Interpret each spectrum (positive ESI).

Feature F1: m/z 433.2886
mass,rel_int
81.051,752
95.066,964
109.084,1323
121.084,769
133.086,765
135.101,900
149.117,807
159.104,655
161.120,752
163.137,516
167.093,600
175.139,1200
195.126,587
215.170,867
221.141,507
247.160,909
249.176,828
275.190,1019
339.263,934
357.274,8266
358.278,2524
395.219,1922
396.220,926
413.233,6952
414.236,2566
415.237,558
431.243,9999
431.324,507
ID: Small ions: 149.117 C7H17O3+, 135.101 C6H15O3+, 133.086 C6H13O3+. No formula scored well. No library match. RT = 346 s

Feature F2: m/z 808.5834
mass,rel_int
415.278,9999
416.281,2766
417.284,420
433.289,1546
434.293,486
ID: Best ion formula, uncertain: C48H80NaO8+. The selected precursor is its M+1 isotope peak. RT = 349 s

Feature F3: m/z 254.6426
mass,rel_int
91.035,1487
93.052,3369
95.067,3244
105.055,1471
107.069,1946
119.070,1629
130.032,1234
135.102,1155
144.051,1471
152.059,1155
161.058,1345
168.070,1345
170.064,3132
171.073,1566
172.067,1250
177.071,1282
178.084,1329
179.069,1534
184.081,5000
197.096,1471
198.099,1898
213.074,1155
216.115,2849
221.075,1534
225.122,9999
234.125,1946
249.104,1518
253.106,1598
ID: No formula scored well. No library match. RT = 349 s

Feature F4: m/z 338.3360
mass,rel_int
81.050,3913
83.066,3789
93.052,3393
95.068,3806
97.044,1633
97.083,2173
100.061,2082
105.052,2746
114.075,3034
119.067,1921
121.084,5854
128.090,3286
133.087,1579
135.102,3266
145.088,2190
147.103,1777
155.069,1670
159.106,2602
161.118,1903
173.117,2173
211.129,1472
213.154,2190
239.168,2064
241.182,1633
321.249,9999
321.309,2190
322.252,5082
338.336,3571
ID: Losses from the precursor: NH3 to 321.309. Small ions: 135.102 C6H15O3+, 133.087 C6H13O3+. Often a marker: 133.087 (polyethylene glycol unit); isomers are possible. No formula scored well. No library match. RT = 351 s

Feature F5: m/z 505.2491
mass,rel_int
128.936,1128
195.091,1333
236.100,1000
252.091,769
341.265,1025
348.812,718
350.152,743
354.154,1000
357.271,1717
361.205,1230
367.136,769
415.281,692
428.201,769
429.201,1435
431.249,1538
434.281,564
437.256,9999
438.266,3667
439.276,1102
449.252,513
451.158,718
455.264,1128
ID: Tentatively Velusetrag, CC(C)n1c(=O)c(C(=O)NC2CC3CCC(C2)N3CC(O)CN(C)S(C)(=O)=O)cc2ccccc21 (C25H36N4O5S, [M+H]+). This scan alone may not settle the call. RT = 354 s.
Candidates for C25H36N4O5S [M+H]+, with the chance of each: Velusetrag, CC(C)n1c(=O)c(C(=O)NC2CC3CCC(C2)N3CC(O)CN(C)S(C)(=O)=O)cc2ccccc21: 67%; something else: 33%
Peak assignments: 252.091 C9H18NO5S+; 354.154 C21H24NO2S+; 367.136 C22H23O3S+; 428.201 C23H30N3O3S+; 431.249 C23H35N4O2S+; 455.264 C25H35N4O4+

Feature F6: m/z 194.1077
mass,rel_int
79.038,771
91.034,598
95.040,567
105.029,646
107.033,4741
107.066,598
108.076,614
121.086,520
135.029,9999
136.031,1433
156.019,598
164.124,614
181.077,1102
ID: No formula scored well. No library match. RT = 356 s

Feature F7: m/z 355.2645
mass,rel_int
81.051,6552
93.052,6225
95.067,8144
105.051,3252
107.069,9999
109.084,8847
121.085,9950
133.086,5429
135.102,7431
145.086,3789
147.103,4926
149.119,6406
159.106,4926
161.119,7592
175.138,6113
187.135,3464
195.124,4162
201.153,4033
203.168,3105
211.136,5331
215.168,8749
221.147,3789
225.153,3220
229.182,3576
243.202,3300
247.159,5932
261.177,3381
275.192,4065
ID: Best ion formula, uncertain: C24H35O2+. This scan alone may not settle the call. Some main peaks are unassigned, so the spectrum may be mixed. RT = 357 s

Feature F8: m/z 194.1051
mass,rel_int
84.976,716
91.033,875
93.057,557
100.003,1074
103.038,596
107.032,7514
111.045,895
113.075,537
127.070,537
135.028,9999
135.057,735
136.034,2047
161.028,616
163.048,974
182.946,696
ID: No formula scored well. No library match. RT = 358 s

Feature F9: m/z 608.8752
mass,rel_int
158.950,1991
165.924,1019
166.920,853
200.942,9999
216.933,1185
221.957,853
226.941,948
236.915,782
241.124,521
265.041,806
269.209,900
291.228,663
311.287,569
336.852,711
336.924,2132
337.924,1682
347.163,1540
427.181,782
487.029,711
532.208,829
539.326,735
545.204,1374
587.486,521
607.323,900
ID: Likely inorganic or metal-containing ion. This scan alone may not settle the call. RT = 378 s

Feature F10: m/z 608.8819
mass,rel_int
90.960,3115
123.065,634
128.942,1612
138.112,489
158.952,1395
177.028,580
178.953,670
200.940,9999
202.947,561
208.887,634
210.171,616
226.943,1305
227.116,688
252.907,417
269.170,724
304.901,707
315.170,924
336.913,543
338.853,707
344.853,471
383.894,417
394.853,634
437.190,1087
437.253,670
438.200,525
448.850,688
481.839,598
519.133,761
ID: Likely inorganic or metal-containing ion. RT = 378 s

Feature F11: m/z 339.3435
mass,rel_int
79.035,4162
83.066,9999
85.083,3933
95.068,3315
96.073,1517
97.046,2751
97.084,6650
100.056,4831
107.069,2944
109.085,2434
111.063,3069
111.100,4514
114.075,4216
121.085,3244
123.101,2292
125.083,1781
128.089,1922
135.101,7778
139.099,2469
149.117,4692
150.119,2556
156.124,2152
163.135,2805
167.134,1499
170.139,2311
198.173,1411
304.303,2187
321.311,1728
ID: Small ions: 135.101 C6H15O3+, 121.085 C5H13O3+. No formula scored well. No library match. RT = 379 s

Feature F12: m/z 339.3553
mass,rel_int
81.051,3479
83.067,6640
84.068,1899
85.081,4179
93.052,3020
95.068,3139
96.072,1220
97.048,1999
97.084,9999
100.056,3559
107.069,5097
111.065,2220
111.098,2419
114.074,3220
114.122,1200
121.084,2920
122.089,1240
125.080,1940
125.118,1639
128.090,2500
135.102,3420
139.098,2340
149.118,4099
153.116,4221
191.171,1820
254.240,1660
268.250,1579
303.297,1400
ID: Small ions: 135.102 C6H15O3+. No formula scored well. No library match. RT = 385 s

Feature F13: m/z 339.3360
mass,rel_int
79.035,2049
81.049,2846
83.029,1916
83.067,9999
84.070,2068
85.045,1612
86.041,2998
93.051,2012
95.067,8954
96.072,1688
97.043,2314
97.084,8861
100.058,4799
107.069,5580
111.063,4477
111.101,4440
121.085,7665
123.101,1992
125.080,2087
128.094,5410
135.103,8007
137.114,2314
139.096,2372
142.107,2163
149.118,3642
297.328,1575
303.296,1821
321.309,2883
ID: Best ion formula, uncertain: C21H43N2O+. This scan alone may not settle the call. Some main peaks are unassigned, so the spectrum may be mixed. RT = 385 s

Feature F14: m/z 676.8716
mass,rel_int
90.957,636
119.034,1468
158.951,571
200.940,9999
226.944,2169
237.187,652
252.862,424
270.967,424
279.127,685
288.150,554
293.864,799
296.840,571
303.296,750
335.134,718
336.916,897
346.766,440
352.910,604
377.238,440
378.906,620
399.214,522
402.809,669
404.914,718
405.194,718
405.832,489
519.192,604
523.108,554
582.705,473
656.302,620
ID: Likely inorganic or metal-containing ion. This scan alone may not settle the call. RT = 387 s

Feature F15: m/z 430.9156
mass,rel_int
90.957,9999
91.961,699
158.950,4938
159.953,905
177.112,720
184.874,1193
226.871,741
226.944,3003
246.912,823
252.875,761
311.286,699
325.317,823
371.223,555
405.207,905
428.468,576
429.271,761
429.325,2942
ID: Likely inorganic or metal-containing ion. RT = 396 s

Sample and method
Acquired on: maXis
Method: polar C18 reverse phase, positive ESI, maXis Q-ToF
Strain: Lachnospiraceae sp. 2_1_58FAA
Extract: methanol
Run type: medium control
Time: 72 h anaerobic incubation
Medium: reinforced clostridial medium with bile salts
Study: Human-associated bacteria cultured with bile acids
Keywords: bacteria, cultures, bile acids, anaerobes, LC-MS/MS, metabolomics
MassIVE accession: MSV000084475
